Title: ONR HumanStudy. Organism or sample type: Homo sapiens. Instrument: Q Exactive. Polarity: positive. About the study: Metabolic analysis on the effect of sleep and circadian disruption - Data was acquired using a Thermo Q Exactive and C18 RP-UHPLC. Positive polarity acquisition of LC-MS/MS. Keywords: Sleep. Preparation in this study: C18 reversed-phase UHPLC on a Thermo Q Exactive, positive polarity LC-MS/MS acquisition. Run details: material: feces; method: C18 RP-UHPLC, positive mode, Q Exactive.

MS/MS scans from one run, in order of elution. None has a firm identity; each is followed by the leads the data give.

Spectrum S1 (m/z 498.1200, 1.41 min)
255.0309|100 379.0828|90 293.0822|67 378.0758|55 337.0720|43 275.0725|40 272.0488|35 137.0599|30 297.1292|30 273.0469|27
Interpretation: Ranked ion formulas (unconfirmed): C25H24NO8S+ (score 0.21, explains 97%).

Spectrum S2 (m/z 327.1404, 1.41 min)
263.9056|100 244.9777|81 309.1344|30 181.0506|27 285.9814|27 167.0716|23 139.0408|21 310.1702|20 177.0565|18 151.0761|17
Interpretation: Not annotated.

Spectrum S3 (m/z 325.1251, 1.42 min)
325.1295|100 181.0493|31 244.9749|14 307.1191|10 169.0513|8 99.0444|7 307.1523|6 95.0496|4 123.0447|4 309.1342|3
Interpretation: Not annotated.

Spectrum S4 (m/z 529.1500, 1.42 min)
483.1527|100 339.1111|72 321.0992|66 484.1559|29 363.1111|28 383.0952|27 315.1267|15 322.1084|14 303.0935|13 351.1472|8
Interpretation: Precursor loses C6H10O4 to 383.0952. Best ion formula, uncertain: C21H30NaO14+. Another ion of the same compound would help confirm this.

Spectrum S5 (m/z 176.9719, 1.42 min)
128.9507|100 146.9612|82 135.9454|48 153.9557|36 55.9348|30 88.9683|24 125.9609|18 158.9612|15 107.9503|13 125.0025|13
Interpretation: Reads as inorganic or metal-containing ion. (p = 0.80)

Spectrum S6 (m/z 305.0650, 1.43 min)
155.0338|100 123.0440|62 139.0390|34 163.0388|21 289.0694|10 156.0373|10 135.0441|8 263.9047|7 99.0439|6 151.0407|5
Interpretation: Best ion formula, uncertain: C15H13O7+. A better scan would help confirm this. (p = 0.86)

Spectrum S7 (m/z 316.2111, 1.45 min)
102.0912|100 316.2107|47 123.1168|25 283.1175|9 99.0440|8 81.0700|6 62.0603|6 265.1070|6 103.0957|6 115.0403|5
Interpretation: Likely formula C16H29NO5 ([M+H]+, ion C16H30NO5+). (p = 0.88).
Candidates for C16H29NO5 [M+H]+, with the chance of each: COC(=O)CCC(=O)OCCN1C(C)(C)CC(O)CC1(C)C, p=0.11 | CC1(C)CC(OC(=O)CCCC(=O)O)CC(C)(C)N1CCO (in silico), p=0.03 | COC(=O)CCC(=O)OC1CC(C)(C)N(CCO)C(C)(C)C1 (in silico), p=0.03 | none of these, p=0.83

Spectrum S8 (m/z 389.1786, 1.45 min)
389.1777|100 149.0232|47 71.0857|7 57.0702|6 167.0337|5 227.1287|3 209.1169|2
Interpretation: By mass alone: 71.0857 C5H11+, 57.0702 C4H9+.

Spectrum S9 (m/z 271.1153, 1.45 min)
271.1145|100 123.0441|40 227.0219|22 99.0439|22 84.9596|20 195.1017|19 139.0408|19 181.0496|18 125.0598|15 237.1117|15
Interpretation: Unknown.

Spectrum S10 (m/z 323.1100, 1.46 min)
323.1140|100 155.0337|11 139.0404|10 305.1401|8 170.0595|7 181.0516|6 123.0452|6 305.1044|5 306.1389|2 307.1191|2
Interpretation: Not annotated.

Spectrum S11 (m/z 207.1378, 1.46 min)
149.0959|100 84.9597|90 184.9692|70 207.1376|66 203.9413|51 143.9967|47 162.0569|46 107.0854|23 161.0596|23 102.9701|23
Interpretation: Likely formula C13H18O2 ([M+H]+, ion C13H19O2+).

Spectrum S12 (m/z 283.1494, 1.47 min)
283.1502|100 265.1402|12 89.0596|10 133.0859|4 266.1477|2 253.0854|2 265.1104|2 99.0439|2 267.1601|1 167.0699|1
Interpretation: Precursor loses H2O to 265.1402. Peaks explained: 265.1402 C13H22NaO4+, 133.0859 C6H13O3+, 89.0596 C4H9O2+. Likely formula C13H24O5 ([M+Na]+, ion C13H24NaO5+). (p = 0.71)

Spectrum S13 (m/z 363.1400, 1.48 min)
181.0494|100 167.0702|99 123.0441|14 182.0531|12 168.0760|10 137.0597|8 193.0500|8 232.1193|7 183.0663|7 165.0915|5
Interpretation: Main product ions: 181.0494 C9H9O4+, 167.0702 C9H11O3+, 137.0597 C8H9O2+, 123.0441 C7H7O2+. Best ion formula, uncertain: C19H23O7+. (p = 0.69)

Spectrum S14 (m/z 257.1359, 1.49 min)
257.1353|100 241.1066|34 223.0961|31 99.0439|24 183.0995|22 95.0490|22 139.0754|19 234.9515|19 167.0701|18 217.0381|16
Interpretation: Ranked ion formulas (unconfirmed): C13H21O5+ (score 0.34, explains 76%).

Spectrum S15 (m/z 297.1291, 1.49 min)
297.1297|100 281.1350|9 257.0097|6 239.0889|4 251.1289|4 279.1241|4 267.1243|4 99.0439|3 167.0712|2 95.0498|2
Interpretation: Likely calcium adduct ion: CaC13H25N2OS+. (p = 0.51)
